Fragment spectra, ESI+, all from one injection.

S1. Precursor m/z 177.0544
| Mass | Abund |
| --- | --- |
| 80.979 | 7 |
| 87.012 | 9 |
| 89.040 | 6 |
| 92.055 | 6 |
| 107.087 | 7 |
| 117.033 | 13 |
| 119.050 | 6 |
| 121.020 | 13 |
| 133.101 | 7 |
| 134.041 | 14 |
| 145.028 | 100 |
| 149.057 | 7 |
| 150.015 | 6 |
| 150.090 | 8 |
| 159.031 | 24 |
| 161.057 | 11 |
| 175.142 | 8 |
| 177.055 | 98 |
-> Ion C10H9O3+, likely [M+H]+ of C10H8O3; structure open. Observed at 2.4 min.
Fragment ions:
  177.055 = C10H9O3+ (precursor)
  145.028 = C9H5O2+ (CH4O lost)
  119.050 = C8H7O+ (C2H2O2 lost)
  117.033 = C8H5O+ (C2H4O2 lost)

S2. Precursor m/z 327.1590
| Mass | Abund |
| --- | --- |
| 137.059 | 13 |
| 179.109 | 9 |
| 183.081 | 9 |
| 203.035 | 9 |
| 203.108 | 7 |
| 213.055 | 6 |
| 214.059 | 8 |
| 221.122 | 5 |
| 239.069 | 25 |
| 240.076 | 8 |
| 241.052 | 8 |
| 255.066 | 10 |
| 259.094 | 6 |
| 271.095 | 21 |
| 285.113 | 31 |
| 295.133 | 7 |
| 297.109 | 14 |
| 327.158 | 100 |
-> The ion is C20H23O4+. Observed at 2.5 min.

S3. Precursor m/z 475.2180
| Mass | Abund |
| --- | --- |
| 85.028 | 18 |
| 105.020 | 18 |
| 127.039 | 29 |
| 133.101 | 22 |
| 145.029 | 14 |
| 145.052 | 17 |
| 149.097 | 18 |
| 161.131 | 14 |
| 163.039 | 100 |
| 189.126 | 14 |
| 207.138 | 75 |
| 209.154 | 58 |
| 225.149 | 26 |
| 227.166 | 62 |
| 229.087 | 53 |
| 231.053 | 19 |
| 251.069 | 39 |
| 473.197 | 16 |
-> Ion C22H35O11+, likely [M+H]+ of C22H34O11; structure open. Observed at 2.5 min.
Fragment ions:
  229.087 = C14H13O3+
  225.149 = C13H21O3+
  209.154 = C13H21O2+
  207.138 = C13H19O2+
  163.039 = C9H7O3+
  149.097 = C10H13O+
  145.029 = C9H5O2+
  133.101 = C10H13+
  127.039 = C6H7O3+
  85.028 = C4H5O2+

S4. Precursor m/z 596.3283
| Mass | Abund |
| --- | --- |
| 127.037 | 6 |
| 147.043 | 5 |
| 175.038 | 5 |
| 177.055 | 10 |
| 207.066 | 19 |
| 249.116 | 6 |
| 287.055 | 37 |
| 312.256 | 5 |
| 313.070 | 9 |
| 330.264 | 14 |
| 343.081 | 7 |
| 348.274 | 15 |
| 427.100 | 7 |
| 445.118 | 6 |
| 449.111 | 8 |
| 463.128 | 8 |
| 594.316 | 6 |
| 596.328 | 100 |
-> Ion formula probably C27H50NO13+. A better scan would help confirm this. Observed at 2.5 min.
Fragment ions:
  596.328 = C27H50NO13+ (precursor)
  348.274 = C18H38NO5+
  330.264 = C18H36NO4+
  313.070 = C17H13O6+
  287.055 = C15H11O6+
  249.116 = C17H15NO+•
  207.066 = C11H11O4+
  177.055 = C10H9O3+
  175.038 = C10H7O3+

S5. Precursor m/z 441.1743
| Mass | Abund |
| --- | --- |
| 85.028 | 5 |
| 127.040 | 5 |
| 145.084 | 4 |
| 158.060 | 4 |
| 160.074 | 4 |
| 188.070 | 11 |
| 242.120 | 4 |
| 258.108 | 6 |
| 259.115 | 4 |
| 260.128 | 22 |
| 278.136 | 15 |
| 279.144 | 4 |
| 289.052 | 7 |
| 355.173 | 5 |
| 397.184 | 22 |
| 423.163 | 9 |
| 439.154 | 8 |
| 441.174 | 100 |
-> The ion is C19H30NaO10+. A better scan would help confirm this. Observed at 2.5 min.

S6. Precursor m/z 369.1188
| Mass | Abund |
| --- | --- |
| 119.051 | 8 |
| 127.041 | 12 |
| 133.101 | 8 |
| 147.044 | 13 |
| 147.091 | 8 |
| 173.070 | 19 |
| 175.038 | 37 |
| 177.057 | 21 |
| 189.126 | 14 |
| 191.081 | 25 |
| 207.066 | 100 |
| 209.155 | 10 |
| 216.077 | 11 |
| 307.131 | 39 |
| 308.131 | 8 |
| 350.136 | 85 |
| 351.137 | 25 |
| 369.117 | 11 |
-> Ion C17H21O9+, likely [M+H]+ of C17H20O9; structure open. Much of the strong signal is not assigned to this ion. Observed at 2.5 min.

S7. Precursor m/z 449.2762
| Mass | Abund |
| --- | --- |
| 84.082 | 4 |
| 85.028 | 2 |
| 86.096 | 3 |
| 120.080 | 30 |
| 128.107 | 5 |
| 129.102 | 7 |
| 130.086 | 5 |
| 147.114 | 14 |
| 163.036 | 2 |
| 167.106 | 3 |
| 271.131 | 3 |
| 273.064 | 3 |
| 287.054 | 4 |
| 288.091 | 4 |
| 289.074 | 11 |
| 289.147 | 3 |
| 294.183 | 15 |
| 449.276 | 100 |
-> Ion formula probably C23H37N4O5+. Observed at 2.5 min.
Possible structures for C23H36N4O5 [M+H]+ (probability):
  CC(=O)NC(CC(C)C)C(=O)NC(Cc1ccccc1)C(=O)NC(CCCCN)C(=O)O (in silico) (0.08)
  CC(=O)NC(Cc1ccccc1)C(=O)NC(CC(C)C)C(=O)NC(CCCCN)C(=O)O (in silico) (0.03)
  none of these (0.89)
Fragment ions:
  449.276 = C23H37N4O5+ (precursor)
  294.183 = C17H26O4+•
  167.106 = C10H15O2+
  163.036 = C4H7N2O5+
  147.114 = C6H15N2O2+
  130.086 = C6H12NO2+
  129.102 = C6H13N2O+
  128.107 = C7H14NO+
  120.080 = C8H10N+
  86.096 = C5H12N+
  85.028 = C4H5O2+

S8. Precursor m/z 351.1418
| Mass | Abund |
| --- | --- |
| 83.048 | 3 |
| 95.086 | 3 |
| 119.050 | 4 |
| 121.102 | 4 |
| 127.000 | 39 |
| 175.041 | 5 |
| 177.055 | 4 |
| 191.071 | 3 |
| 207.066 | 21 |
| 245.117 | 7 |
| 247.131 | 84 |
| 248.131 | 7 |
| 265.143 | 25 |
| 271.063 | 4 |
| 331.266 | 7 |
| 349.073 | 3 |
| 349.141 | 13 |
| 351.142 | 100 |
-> Ion C16H24NaO7+, likely [M+Na]+ of C16H24O7; structure open. Observed at 2.6 min.
Fragment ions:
  351.142 = C16H24NaO7+ (precursor)
  265.143 = C15H21O4+ (CH3NaO3 lost)
  247.131 = C13H20NaO3+
  245.117 = C15H17O3+
  207.066 = C11H11O4+
  177.055 = C10H9O3+
  127.000 = C3H4NaO4+
  121.102 = C9H13+
  119.050 = C8H7O+

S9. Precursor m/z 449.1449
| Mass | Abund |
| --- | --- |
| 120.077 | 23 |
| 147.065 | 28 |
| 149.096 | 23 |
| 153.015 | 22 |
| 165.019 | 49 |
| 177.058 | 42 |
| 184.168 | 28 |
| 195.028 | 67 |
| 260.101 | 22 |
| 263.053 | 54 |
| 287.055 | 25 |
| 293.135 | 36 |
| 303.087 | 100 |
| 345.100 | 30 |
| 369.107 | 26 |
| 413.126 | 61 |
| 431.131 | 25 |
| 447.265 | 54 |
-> Ion formula probably C22H25O10+. Observed at 2.7 min.

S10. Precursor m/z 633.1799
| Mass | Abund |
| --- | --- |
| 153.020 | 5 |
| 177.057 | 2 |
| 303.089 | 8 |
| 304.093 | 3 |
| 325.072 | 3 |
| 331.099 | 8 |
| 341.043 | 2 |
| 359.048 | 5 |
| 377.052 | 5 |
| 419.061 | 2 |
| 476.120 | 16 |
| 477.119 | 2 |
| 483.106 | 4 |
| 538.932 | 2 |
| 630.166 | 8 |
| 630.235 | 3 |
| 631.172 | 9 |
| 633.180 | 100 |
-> The ion is C28H34NaO15+. A better scan would help confirm this. Observed at 2.8 min.

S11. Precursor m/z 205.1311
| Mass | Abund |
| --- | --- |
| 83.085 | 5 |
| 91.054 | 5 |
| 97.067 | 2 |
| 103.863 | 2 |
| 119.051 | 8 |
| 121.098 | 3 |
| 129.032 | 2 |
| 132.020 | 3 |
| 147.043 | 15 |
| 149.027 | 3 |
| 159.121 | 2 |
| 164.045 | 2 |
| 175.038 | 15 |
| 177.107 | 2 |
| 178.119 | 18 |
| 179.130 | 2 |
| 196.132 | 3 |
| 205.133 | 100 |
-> Small ions: 83.085 C6H11+. Observed at 2.8 min.

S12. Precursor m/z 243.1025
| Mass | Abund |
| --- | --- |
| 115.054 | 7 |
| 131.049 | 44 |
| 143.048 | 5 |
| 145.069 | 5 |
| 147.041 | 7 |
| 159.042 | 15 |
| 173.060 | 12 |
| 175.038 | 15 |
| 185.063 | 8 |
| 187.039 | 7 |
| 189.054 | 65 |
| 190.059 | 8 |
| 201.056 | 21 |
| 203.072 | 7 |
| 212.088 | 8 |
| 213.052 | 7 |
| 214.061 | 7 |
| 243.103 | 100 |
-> Ion formula probably C15H15O3+. A better scan would help confirm this. Observed at 2.9 min.
Fragment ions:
  243.103 = C15H15O3+ (precursor)
  214.061 = C13H10O3+•
  189.054 = C11H9O3+ (C4H6 lost)
  187.039 = C11H7O3+ (C4H8 lost)
  173.060 = C11H9O2+ (C4H6O lost)
  143.048 = C10H7O+
  131.049 = C9H7O+
  115.054 = C9H7+

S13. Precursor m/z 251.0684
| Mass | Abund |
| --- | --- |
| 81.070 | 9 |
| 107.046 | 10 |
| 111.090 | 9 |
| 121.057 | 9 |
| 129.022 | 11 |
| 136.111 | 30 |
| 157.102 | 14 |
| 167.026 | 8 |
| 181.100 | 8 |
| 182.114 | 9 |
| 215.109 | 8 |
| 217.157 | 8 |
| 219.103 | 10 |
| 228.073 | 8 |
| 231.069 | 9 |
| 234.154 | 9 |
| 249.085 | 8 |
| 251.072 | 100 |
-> Small ions: 81.070 C6H9+. Observed at 2.9 min.

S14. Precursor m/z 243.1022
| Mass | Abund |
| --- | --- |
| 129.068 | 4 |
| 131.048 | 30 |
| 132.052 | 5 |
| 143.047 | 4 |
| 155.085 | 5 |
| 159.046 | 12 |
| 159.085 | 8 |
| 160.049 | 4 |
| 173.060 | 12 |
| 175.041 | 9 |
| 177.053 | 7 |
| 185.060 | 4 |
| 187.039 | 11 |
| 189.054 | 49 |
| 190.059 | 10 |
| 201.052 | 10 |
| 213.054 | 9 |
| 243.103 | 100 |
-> Ion C15H15O3+, likely [M+H]+ of C15H14O3; structure open. A better scan would help confirm this. Observed at 2.9 min.
Fragment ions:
  243.103 = C15H15O3+ (precursor)
  213.054 = C13H9O3+ (C2H6 lost)
  189.054 = C11H9O3+ (C4H6 lost)
  187.039 = C11H7O3+ (C4H8 lost)
  185.060 = C12H9O2+ (C3H6O lost)
  173.060 = C11H9O2+ (C4H6O lost)
  155.085 = C12H11+ (C3H4O3 lost)
  131.048 = C9H7O+

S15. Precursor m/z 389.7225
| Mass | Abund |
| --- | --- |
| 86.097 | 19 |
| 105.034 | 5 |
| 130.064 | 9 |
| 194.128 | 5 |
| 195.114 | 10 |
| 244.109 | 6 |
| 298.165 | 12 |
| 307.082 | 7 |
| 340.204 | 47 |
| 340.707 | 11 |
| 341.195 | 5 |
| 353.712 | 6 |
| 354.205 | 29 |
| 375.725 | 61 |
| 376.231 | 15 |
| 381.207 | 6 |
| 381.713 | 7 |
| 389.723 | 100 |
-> Small ions: 130.064 C9H8N+, 86.097 C5H12N+. Commonly read as 130.064 (indole methylene), 86.097 (leucine or isoleucine immonium), though other structures fit. Observed at 3.0 min.

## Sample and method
Sample origin: Citrus sinensis
Acquired on: maXis 4G
Preparation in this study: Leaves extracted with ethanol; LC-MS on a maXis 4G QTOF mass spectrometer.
Method: maXis 4G LC-MS
Extract: ethanol
Material: leaf
Data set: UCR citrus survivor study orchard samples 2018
